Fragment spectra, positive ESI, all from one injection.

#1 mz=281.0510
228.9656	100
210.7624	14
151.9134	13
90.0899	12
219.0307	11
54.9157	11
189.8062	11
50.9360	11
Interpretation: Reads as inorganic or metal-containing ion. Estimated probability 0.65. tR 1756 s. Energy setting: 23.

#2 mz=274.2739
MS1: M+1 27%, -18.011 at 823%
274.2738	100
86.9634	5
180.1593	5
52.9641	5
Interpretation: Tentative composition C16H36NO2+. tR 1757 s. Energy setting: 23.

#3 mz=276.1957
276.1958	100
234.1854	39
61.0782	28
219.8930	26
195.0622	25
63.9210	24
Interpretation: Ion C17H26NO2+, likely [M+H]+ of C17H25NO2; structure open. tR 1758 s. Energy setting: 23.

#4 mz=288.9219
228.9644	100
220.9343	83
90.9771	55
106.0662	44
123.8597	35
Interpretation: Reads as inorganic or metal-containing ion. Estimated probability 0.65. tR 1758 s. Energy setting: 23.

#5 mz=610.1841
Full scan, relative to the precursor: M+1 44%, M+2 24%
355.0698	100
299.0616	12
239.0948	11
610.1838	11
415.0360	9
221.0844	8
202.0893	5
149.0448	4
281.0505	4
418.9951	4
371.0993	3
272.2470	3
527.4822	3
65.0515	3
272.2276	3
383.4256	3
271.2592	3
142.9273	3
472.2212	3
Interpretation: Reads as siloxane background ion. Estimated probability 0.95. tR 1759 s. Energy setting: 23.

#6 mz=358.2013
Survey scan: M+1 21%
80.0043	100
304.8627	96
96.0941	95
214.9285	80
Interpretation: Tentative composition C21H28NO4+. Much of the strong signal is not assigned to this ion. tR 1759 s. Energy setting: 23.

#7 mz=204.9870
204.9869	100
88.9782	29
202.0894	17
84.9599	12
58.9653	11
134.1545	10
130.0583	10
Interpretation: Reads as inorganic or metal-containing ion. Estimated probability 0.80. The spectrum may be mixed. tR 1759 s. Energy setting: 23.

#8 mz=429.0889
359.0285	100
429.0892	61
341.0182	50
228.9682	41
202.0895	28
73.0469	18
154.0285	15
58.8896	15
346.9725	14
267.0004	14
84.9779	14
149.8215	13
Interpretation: Reads as siloxane background ion. Estimated probability 0.95. tR 1759 s. Energy setting: 23.

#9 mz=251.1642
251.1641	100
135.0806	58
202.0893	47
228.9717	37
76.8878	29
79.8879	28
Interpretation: Tentative composition C15H23O3+. tR 1760 s. Energy setting: 23.

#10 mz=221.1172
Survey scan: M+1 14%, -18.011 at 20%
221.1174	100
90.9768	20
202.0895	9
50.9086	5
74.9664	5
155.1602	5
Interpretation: Tentative composition C13H17O3+. Possibly formed in the source. tR 1761 s. Energy setting: 23.

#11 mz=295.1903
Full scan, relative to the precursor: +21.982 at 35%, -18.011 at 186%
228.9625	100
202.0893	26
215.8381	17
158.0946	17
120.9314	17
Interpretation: Tentative composition C17H27O4+. This ion alone may not settle the call. Much of the strong signal is not assigned to this ion. tR 1762 s. Energy setting: 23.

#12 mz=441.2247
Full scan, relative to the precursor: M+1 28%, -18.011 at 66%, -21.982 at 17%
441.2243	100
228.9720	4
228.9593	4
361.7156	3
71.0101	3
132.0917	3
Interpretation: Tentative composition C24H34NaO6+. tR 1762 s. Energy setting: 23.

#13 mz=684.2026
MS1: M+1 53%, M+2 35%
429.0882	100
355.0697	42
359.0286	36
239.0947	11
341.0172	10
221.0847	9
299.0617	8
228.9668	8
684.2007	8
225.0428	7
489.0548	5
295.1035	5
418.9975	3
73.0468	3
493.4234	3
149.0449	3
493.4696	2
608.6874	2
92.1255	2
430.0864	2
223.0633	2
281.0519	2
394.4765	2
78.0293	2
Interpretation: Reads as siloxane background ion. Estimated probability 0.95. tR 1763 s. Energy setting: 23.

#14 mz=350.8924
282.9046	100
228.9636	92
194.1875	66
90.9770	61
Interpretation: Reads as inorganic or metal-containing ion. Estimated probability 0.65. tR 1763 s. Energy setting: 23.

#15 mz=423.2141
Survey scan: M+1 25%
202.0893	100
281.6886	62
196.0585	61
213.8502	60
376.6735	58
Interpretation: Tentative composition C24H32NaO5+. This ion alone may not settle the call. Much of the strong signal is not assigned to this ion. tR 1764 s. Energy setting: 23.

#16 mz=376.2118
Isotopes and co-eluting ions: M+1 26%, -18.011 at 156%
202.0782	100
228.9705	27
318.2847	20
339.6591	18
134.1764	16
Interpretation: Tentative composition C21H30NO5+. Estimated probability 0.60. tR 1767 s. Energy setting: 23.
Assigned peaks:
202.0782: C16H10+•
Ranked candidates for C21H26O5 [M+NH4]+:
prednisone, CC12C=CC(=O)C=C1CCC1C2C(=O)CC2(C)C1CCC2(O)C(=O)CO, p=30%
none of these, p=70%

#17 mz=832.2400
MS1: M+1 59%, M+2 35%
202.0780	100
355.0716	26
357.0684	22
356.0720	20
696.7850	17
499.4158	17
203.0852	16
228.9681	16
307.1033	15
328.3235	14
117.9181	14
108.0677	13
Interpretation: Reads as siloxane background ion. This scan alone may not settle the call. Estimated probability 0.93. tR 1767 s. Energy setting: 23.

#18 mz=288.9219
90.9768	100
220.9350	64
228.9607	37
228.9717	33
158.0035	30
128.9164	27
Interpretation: Reads as inorganic or metal-containing ion. Estimated probability 0.65. tR 1769 s. Energy setting: 23.

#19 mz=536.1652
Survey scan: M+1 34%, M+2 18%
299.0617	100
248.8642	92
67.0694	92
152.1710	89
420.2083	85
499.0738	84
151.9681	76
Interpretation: Reads as siloxane background ion. This scan alone may not settle the call. Estimated probability 0.93. tR 1769 s. Energy setting: 23.

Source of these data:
Organism or sample type: Homo sapiens
MS platform: Thermo Orbitrap Exploris 240
This injection: time: 48 hours post infection; treatment: mock infection; strain: HFF-hTERT fibroblasts; material: cultured fibroblast cells; chromatography: Reversed phase; Phenomenex Kinetex C18 (100 x 2.1mm,2.6um); sample source: Primary human fibroblast cells (HFF)
Data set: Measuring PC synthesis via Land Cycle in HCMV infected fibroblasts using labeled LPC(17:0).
